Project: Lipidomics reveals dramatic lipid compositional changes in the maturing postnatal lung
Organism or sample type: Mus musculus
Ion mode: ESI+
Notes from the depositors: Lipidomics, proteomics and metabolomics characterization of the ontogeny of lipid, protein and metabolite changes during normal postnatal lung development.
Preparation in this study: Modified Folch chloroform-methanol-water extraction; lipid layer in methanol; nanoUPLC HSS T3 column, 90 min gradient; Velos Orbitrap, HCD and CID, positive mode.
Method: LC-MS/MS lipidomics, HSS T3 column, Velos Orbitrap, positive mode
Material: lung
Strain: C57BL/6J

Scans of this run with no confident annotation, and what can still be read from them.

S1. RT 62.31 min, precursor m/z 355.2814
m/z 285.008;100 | 95.085;86 C7H11+ | 109.101;58 C8H13+ | 355.284;45 C21H39O4+ precursor | 123.116;29 C9H15+ | 97.101;23 C7H13+ | 103.075;20 C5H11O2+ | 111.116;12 C8H15+ | 239.235;11 C16H31O+ | 137.132;11 C10H17+.
Result: Best ion formula, uncertain: C21H39O4+. Estimated probability 0.56.

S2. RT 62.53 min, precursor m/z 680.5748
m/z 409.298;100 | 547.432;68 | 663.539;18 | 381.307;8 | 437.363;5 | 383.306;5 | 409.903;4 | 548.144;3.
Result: The ion is C41H78NO6+. This scan alone may not settle the call.

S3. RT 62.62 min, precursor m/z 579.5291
m/z 95.085;100 C7H11+ | 109.101;59 C8H13+ | 97.101;31 C7H13+ | 123.116;28 C9H15+ | 579.530;11 C37H71O4+ precursor | 111.116;11 C8H15+ | 137.132;10 C10H17+ | 151.147;4 | 239.235;4.
Result: Best ion formula, uncertain: C37H71O4+.

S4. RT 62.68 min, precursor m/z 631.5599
m/z 316.270;100 | 315.266;97 C22H35O+ | 264.267;45 | 203.178;43 C15H23+ | 217.194;29 C16H25+ | 298.260;23 | 390.306;22 | 297.256;21 C22H33+ | 389.302;20 C25H41O3+ | 204.181;19.
Result: The ion is C41H75O4+. Likely class: Glycerolipids. Estimated probability 0.96.

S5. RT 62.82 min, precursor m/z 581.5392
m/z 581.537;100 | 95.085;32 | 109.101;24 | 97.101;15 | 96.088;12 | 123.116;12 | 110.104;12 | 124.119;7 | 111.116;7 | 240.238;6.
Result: Fragments with one fitting formula: 123.116 C9H15+, 111.116 C8H15+, 109.101 C8H13+, 97.101 C7H13+, 95.085 C7H11+.

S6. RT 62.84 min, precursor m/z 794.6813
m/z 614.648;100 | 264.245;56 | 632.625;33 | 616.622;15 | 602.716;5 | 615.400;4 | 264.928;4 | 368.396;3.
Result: The ion is C48H92NO7+. This scan alone may not settle the call.

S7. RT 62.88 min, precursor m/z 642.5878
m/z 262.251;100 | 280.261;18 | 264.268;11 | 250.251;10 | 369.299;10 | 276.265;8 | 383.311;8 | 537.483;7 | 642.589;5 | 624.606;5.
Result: Ranked ion formulas (unconfirmed): C41H76N3O2+ 0.29.

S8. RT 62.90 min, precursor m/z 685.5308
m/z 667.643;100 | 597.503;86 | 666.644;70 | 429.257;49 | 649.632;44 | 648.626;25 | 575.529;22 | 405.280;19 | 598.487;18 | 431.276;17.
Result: Best ion formula, uncertain: C41H74NaO6+. This scan alone may not settle the call.

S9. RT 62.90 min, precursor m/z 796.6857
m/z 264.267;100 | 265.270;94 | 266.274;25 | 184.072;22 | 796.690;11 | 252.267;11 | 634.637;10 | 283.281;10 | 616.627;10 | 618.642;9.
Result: Probably HexCer 42:1;O2, C48H93NO8, as [M+H-H2O]+. What was isolated is the M+2 isotope of that ion. Estimated probability 0.79.

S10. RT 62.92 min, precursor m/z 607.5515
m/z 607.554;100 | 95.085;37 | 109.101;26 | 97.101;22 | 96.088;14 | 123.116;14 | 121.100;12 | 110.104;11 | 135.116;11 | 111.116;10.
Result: Best ion formula, uncertain: C39H73O4+.

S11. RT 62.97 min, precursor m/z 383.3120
m/z 383.312;100 C23H43O4+ precursor | 95.085;61 C7H11+ | 109.101;40 C8H13+ | 123.116;26 C9H15+ | 239.235;22 C16H31O+ | 97.101;19 C7H13+ | 137.132;10 C10H17+ | 111.116;7 C8H15+ | 327.076;6 | 151.147;4 C11H19+.
Result: Best ion formula, uncertain: C23H43O4+.

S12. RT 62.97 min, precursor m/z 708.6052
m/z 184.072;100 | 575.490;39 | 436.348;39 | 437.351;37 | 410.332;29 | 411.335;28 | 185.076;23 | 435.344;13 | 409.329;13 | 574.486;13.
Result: No annotation.

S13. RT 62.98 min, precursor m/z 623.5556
m/z 339.287;100 C21H39O3+ | 341.303;53 C21H41O3+ | 265.251;46 C18H33O+ | 95.085;40 C7H11+ | 285.277;31 C18H37O2+ | 109.101;31 C8H13+ | 97.101;27 C7H13+ | 247.240;24 C18H31+ | 135.116;20 C10H15+ | 267.266;19 C18H35O+.
Result: Best ion formula, uncertain: C39H75O5+.

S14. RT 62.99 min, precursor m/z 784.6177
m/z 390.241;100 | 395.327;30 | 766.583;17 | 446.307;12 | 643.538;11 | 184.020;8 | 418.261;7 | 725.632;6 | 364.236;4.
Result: The ion is C45H87NO7P+. This scan alone may not settle the call.

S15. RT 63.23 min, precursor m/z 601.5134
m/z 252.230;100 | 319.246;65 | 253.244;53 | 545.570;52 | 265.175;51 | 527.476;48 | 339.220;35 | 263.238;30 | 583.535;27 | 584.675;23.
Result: Best ion formula, uncertain: C39H69O4+. This scan alone may not settle the call. Much of the strong signal is not assigned to this ion.

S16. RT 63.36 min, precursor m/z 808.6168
m/z 448.294;100 C26H43NO3P+ | 420.291;33 | 790.578;19 | 361.221;18 | 392.257;11 C26H34NO2+ | 389.264;11 | 667.591;7 | 184.002;5 | 449.009;5 | 417.298;4 C26H41O4+.
Result: A weak lead: PE O-42:5, C47H86NO7P, [M+H]+. This scan alone may not settle the call. Estimated probability 0.51.

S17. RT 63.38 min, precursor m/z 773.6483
m/z 184.072;100 C5H15NO4P+ | 614.619;21 C42H80NO+ | 264.267;16 C18H34N+ | 632.630;10 C42H82NO2+ | 392.386;5 C26H50NO+ | 185.076;5 | 124.999;3.
Result: Best ion formula, uncertain: C44H90N2O6P+. This scan alone may not settle the call. Estimated probability 0.81.

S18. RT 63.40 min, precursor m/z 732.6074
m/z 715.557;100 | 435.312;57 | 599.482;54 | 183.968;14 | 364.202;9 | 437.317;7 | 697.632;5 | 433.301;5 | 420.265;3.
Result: The ion is C45H82NO6+. This scan alone may not settle the call. Much of the strong signal is not assigned to this ion.

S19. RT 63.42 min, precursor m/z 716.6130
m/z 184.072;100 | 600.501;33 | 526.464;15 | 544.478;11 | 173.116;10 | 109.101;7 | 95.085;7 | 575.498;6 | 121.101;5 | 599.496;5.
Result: Fragments with one fitting formula: 121.101 C9H13+, 109.101 C8H13+, 95.085 C7H11+.

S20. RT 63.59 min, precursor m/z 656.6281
m/z 264.267;100 C18H34N+ | 262.251;55 C18H32N+ | 282.277;19 C18H36NO+ | 292.298;16 C20H38N+ | 252.267;11 C17H34N+ | 280.262;11 C18H34NO+ | 250.251;6 C17H32N+ | 638.619;4 | 656.630;3 C44H82NO2+ precursor.
Result: Best ion formula, uncertain: C44H82NO2+. Estimated probability 0.83.

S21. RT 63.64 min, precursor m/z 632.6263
m/z 266.283;100 C18H36N+ | 263.255;93 | 614.619;78 C42H80NO+ (H2O lost) | 262.251;73 C18H32N+ | 268.298;45 C18H38N+ | 264.256;21 | 281.265;20 | 284.293;18 C18H38NO+ | 632.631;16 C42H82NO2+ precursor | 280.262;16 C18H34NO+.
Result: Best ion formula, uncertain: C42H82NO2+. This scan alone may not settle the call. Estimated probability 0.82.
Structure candidates for C42H81NO2 [M+H]+, most likely first: N-[(E,2S,3R)-3-hydroxyoctadec-4-en-2-yl]tetracos-15-enamide, CCCCCCCCC=CCCCCCCCCCCCCCC(=O)NC(C)C(O)C=CCCCCCCCCCCCCC, p=0.26 | something else, p=0.74

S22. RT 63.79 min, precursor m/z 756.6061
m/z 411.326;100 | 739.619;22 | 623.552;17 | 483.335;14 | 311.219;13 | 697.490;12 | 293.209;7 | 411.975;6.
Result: The ion is C47H82NO6+. This scan alone may not settle the call.

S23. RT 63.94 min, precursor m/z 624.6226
m/z 606.614;100 C40H80NO2+ (H2O lost) | 284.293;41 C18H38NO+ | 266.282;21 C18H36N+ | 340.355;20 C22H46NO+ | 302.303;8 C18H40NO2+ | 588.604;7 C40H78NO+ (2 H2O lost).
Result: A weak lead: Cer 40:0;O2, C40H81NO3, [M+H]+. Estimated probability 0.52.

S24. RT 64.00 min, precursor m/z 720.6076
m/z 601.506;100 C38H67NO4+• | 703.553;69 | 421.316;66 C25H43NO4+• | 423.300;57 | 184.004;15 | 685.644;8 | 587.494;7 | 435.313;5 | 602.313;4.
Result: Best ion formula, uncertain: C44H82NO6+. Estimated probability 0.77.

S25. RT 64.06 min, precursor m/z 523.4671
m/z 95.085;100 C7H11+ | 109.101;56 C8H13+ | 123.116;29 C9H15+ | 97.101;20 C7H13+ | 523.467;16 C33H63O4+ precursor | 111.116;13 C8H15+ | 137.132;11 C10H17+ | 211.204;9 C14H27O+ | 239.235;7 C16H31O+ | 193.195;3.
Result: Best ion formula, uncertain: C33H63O4+.

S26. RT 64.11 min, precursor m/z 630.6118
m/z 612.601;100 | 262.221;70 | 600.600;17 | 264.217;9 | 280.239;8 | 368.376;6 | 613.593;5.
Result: The ion is C42H80NO2+. This scan alone may not settle the call.

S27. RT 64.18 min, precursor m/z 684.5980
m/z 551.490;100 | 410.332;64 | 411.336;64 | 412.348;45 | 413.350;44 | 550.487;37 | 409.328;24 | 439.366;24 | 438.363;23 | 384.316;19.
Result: Not annotated.

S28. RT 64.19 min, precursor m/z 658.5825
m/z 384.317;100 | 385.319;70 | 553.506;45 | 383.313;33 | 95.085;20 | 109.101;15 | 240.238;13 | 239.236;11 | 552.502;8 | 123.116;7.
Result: Fragments with one fitting formula: 123.116 C9H15+, 109.101 C8H13+, 95.085 C7H11+.

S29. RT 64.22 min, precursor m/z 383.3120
m/z 383.313;100 C23H43O4+ precursor | 95.085;58 C7H11+ | 109.101;41 C8H13+ | 239.235;20 C16H31O+ | 123.116;19 C9H15+ | 97.101;17 C7H13+ | 137.132;10 C10H17+ | 111.116;6 C8H15+ | 99.080;5 C6H11O+ | 151.147;4 C11H19+.
Result: Best ion formula, uncertain: C23H43O4+.

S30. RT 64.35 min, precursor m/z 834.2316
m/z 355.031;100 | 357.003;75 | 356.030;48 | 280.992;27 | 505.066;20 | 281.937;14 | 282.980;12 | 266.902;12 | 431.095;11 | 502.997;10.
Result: Reads as siloxane background ion. This scan alone may not settle the call. Estimated probability 0.93.

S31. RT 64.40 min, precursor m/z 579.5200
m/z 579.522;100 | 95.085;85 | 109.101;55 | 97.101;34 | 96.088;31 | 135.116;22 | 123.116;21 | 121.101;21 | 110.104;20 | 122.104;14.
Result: Ranked ion formulas (unconfirmed): C39H67N2O+ 0.10. Fragments with one fitting formula: 135.116 C10H15+, 123.116 C9H15+, 121.101 C9H13+, 109.101 C8H13+, 97.101 C7H13+, 95.085 C7H11+.

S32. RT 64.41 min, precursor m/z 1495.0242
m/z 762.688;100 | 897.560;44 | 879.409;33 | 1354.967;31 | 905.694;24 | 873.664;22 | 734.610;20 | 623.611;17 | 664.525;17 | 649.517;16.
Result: Best ion formula, uncertain: C83H150NO17P2+. Much of the strong signal is not assigned to this ion.

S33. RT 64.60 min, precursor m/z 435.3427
m/z 95.085;100 C7H11+ | 99.080;63 C6H11O+ | 109.101;58 C8H13+ | 123.116;33 C9H15+ | 93.069;25 C7H9+ | 121.100;23 C9H13+ | 107.085;22 C8H11+ | 133.100;19 C10H13+ | 263.236;15 C18H31O+ | 119.085;14 C9H11+.
Result: C27H47O4+; most likely C27H48O5 as [M+H-H2O]+. No structure assigned. Estimated probability 0.89.

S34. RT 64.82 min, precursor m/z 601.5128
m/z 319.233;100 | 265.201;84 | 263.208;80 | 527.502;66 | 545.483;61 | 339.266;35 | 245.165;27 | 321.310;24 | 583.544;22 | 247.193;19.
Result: Best ion formula, uncertain: C39H69O4+. This scan alone may not settle the call. Much of the strong signal is not assigned to this ion.
